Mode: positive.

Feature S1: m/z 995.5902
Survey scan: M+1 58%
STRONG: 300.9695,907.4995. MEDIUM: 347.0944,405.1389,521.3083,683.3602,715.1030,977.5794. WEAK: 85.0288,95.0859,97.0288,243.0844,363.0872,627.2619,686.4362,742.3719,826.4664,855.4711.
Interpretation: Neutral losses: H2O to 977.5794. Low-mass fragments fit 97.0288 C5H5O2+, 95.0859 C7H11+, 85.0288 C4H5O2+. Eluted at 11.0 min. Energy setting: 40.

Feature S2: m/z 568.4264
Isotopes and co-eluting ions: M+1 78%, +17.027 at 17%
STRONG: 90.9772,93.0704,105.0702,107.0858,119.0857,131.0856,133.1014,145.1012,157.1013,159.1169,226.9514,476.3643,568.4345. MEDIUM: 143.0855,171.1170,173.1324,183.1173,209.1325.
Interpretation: Ranked ion formulas (unconfirmed): C38H54N3O+ 0.32. Low-mass fragments fit 173.1324 C13H17+, 171.1170 C13H15+, 159.1169 C12H15+, 157.1013 C12H13+, 145.1012 C11H13+, 143.0855 C11H11+, 133.1014 C10H13+, 131.0856 C10H11+, 119.0857 C9H11+, 107.0858 C8H11+, 105.0702 C8H9+, 93.0704 C7H9+. Eluted at 10.9 min. Energy setting: 40.

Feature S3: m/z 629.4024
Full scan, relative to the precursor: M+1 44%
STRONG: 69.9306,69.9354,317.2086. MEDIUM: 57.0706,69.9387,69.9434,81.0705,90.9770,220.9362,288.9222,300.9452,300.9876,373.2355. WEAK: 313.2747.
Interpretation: Ion formula probably C35H58NaO8+. Eluted at 11.0 min. Energy setting: 40.

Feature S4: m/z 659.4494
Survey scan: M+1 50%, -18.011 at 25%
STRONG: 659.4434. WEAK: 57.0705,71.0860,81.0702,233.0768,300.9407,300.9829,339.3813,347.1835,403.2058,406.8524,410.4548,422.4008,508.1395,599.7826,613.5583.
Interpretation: Low-mass fragments fit 81.0702 C6H9+, 71.0860 C5H11+, 57.0705 C4H9+. Eluted at 10.9 min. Energy setting: 40.

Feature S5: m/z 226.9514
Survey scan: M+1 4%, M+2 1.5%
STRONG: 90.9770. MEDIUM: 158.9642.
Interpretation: Likely salt cluster ion: C3HO4F3Na3+. (p = 0.97). Eluted at 11.0 min. Energy setting: 40.

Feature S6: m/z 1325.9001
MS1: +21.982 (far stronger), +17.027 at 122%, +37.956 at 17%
STRONG: 327.0778,383.1396 [C15H29O7P2+],439.2041,495.2642 [C23H45O7P2+],607.3908,663.4521,664.4583. MEDIUM: 300.9558,328.0825,384.1462,440.2079,496.2687,551.3283,552.3289,608.3946. WEAK: 155.9700,251.0476 [C12H12O4P+],710.0059.
Interpretation: [2M+H]+ of C42H63O4P; a weak lead is Tris(2,4-di-tert-butylphenyl)phosphate, CC(C)(C)c1ccc(OP(=O)(Oc2ccc(C(C)(C)C)cc2C(C)(C)C)Oc2ccc(C(C)(C)C)cc2C(C)(C)C)c(C(C)(C)C)c1 or something close to it. This ion alone may not settle the call. (p = 0.57). Eluted at 11.0 min. Energy setting: 40.

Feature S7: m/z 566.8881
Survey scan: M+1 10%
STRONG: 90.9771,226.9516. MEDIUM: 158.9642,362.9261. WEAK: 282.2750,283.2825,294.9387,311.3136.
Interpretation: Likely inorganic or metal-containing ion. (p = 0.80). Eluted at 11.0 min. Energy setting: 40.

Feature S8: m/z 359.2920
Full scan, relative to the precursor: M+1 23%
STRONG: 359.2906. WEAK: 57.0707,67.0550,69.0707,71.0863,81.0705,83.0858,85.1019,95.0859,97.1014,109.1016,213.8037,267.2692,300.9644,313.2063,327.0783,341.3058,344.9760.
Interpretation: Low-mass fragments fit 109.1016 C8H13+, 97.1014 C7H13+, 95.0859 C7H11+, 85.1019 C6H13+, 83.0858 C6H11+, 81.0705 C6H9+, 71.0863 C5H11+, 69.0707 C5H9+, 67.0550 C5H7+, 57.0707 C4H9+. Eluted at 10.9 min. Energy setting: 40.

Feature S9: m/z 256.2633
STRONG: 256.2635 [C16H34NO+ precursor]. WEAK: 55.0550 [C4H7+],57.0707 [C4H9+],62.9825,69.0703 [C5H9+],71.0859 [C5H11+],74.0605 [C3H8NO+],84.9602,88.0761 [C4H10NO+],95.0860 [C7H11+],102.0916 [C5H12NO+],116.1069 [C6H14NO+],120.9874,125.1072,217.0304,217.0399,228.0219,243.1105.
Interpretation: The ion is C16H34NO+. (p = 0.99) The spectrum may be mixed. Eluted at 10.9 min. Energy setting: 40.

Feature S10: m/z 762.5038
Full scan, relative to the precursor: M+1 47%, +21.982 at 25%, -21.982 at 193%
STRONG: 120.9663,164.0084 [C2H8NNaO4P+]. MEDIUM: 67.0549 [C5H7+],81.0705 [C6H9+],95.0860 [C7H11+],621.4852 [C39H66NaO4+],719.4624 [C39H69NaO8P+ (loss of C2H5N)],762.5033 [C41H74NNaO8P+ precursor]. WEAK: 69.0706 [C5H9+],79.0548 [C6H7+],91.0546 [C7H7+],93.0703 [C7H9+],109.1015 [C8H13+],184.0740,300.9685,426.2385 [C20H38NNaO5P+],457.2313,599.5036.
Interpretation: Ion formula probably C41H74NNaO8P+. Class: Glycerophospholipids. This ion alone may not settle the call. (p = 0.88). Eluted at 11.0 min. Energy setting: 40.

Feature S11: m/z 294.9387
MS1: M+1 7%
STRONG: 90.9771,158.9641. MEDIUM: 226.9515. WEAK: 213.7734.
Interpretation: Likely inorganic or metal-containing ion. (p = 0.80). Eluted at 10.9 min. Energy setting: 40.

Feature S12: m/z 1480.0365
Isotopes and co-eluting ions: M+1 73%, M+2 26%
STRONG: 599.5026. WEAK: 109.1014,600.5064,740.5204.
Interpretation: The ion is C82H149N2O16P2+. This ion alone may not settle the call. Some main peaks are unassigned, so the spectrum may be mixed. Eluted at 11.0 min. Energy setting: 40.

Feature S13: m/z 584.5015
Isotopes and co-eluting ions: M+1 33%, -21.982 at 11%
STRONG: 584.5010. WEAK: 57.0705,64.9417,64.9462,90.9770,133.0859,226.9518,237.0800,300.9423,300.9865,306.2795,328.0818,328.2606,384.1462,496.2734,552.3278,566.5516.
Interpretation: Likely inorganic or metal-containing ion. This scan alone may not settle the call. (p = 0.78). Eluted at 11.0 min. Energy setting: 40.

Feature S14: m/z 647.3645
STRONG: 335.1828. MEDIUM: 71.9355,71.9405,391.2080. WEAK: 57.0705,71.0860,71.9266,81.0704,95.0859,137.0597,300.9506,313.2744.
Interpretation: Low-mass fragments fit 95.0859 C7H11+, 81.0704 C6H9+, 57.0705 C4H9+. The spectrum may be mixed. Eluted at 11.0 min. Energy setting: 40.

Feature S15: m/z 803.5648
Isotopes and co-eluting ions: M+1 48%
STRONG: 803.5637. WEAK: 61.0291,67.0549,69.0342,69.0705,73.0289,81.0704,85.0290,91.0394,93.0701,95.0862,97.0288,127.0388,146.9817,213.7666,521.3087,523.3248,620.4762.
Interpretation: Low-mass fragments fit 97.0288 C5H5O2+, 95.0862 C7H11+, 93.0701 C7H9+, 91.0394 C3H7O3+, 85.0290 C4H5O2+, 81.0704 C6H9+, 73.0289 C3H5O2+, 69.0705 C5H9+, 69.0342 C4H5O+, 67.0549 C5H7+, 61.0291 C2H5O2+. Eluted at 11.0 min. Energy setting: 40.

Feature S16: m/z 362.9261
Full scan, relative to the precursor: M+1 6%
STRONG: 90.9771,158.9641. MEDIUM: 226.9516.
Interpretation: Likely salt cluster ion: C5H5O10Na6+. (p = 0.94). Eluted at 11.0 min. Energy setting: 40.

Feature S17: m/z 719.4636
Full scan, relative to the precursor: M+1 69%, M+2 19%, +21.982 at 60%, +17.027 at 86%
STRONG: 621.4852 [C39H66NaO4+ (loss of H3PO4)]. MEDIUM: 67.0549 [C5H7+],81.0705 [C6H9+],95.0860 [C7H11+],120.9663,599.5027 [C37H68NaO4+],719.4567 [C39H69NaO8P+ precursor]. WEAK: 55.0549 [C4H7+],69.0702 [C5H9+],79.0547 [C6H7+],91.0547 [C7H7+],93.0703 [C7H9+],107.0857 [C8H11+],109.1014 [C8H13+],119.0851 [C9H11+],300.9827,457.2218,622.4904.
Interpretation: Ion formula probably C39H69NaO8P+. (p = 0.55). Eluted at 11.0 min. Energy setting: 40.

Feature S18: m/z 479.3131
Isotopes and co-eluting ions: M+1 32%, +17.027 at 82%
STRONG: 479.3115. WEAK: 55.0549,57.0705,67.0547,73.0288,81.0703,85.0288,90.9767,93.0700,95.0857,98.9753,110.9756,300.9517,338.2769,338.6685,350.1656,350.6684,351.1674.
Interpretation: Ion formula probably C24H48O7P+. This ion alone may not settle the call. Eluted at 11.0 min. Energy setting: 40.

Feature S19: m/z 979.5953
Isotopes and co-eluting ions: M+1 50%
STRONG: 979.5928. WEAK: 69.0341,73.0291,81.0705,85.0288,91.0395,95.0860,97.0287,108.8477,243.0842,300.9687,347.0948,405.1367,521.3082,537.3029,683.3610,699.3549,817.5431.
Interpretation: Neutral losses: C6H10O5 to 817.5431. Low-mass fragments fit 97.0287 C5H5O2+, 95.0860 C7H11+, 91.0395 C3H7O3+, 85.0288 C4H5O2+, 81.0705 C6H9+, 73.0291 C3H5O2+, 69.0341 C4H5O+. Eluted at 11.0 min. Energy setting: 40.

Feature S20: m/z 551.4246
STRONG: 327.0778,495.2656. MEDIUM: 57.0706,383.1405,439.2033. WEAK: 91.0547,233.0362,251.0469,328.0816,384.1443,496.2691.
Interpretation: Low-mass fragments fit 91.0547 C7H7+, 57.0706 C4H9+. The spectrum may be mixed. Eluted at 11.0 min. Energy setting: 40.

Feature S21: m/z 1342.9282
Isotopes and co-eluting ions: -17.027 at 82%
STRONG: 495.2657,663.4539. MEDIUM: 327.0785 [C18H16O4P+],383.1411,439.2035,607.3930. WEAK: 300.9435,300.9834,551.3260,664.4538.
Interpretation: Ion formula probably C84H130NO8P2+. This ion alone may not settle the call. (p = 0.80). Eluted at 11.0 min. Energy setting: 40.

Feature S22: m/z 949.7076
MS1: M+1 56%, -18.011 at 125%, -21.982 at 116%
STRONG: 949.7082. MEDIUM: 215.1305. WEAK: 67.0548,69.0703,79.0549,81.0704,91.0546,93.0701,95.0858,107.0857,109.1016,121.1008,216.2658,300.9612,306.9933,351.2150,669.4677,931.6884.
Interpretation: Low-mass fragments fit 121.1008 C9H13+, 109.1016 C8H13+, 107.0857 C8H11+, 95.0858 C7H11+, 93.0701 C7H9+, 91.0546 C7H7+, 81.0704 C6H9+, 79.0549 C6H7+, 69.0703 C5H9+, 67.0548 C5H7+. Eluted at 10.9 min. Energy setting: 40.

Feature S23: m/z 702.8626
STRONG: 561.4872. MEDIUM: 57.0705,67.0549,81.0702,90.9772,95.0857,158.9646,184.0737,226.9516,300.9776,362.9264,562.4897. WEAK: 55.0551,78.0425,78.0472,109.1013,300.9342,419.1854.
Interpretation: Likely salt cluster ion: C10O10F15Na6+. This scan alone may not settle the call. (p = 0.72) The spectrum may be mixed. Eluted at 11.0 min. Energy setting: 40.

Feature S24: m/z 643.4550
STRONG: 57.0705 [C4H9+],67.0549 [C5H7+],81.0704 [C6H9+],83.0857 [C6H11+],95.0858 [C7H11+],109.1018 [C8H13+],300.9410,300.9831,303.2305 [C18H32NaO2+],331.1874 [C18H28NaO4+],341.3057 [C21H41O3+],359.2571 [C21H36NaO3+].
Interpretation: Ion formula probably C37H64NaO7+. This ion alone may not settle the call. (p = 0.89) The spectrum may be mixed. Eluted at 10.9 min. Energy setting: 40.

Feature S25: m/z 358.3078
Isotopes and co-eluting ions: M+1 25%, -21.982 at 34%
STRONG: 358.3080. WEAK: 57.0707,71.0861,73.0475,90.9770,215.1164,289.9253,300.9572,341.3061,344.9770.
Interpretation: The ion is C22H41NNaO+. This ion alone may not settle the call. Eluted at 10.9 min. Energy setting: 40.

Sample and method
Organism or sample type: Triticum aestivum
MS platform: Thermo Q Exactive HF-X Orbitrap
Extract: 80% methanol
Material: grain
Strain: Zhengmai 7698
Method: positive polarity, C18
This injection: sample source: wheat grains; chromatography: Reversed phase; Thermo Hypersil GOLD C18 (100 x 2.1mm, 1.9um)
Dataset: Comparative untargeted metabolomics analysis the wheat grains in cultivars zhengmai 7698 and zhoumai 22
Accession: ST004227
